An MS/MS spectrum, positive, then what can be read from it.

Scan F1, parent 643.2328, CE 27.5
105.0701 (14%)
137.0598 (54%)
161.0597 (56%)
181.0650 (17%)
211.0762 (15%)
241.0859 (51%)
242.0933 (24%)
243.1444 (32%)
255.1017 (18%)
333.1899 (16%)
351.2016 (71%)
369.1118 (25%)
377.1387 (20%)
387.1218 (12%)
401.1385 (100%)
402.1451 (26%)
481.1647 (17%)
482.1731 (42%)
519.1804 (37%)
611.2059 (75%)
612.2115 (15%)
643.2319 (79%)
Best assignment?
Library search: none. Formula: undetermined. Fragments with one fitting formula: 105.0701 C8H9+.

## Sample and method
Study organism: Bletilla striata
Instrument: Q Exactive
Data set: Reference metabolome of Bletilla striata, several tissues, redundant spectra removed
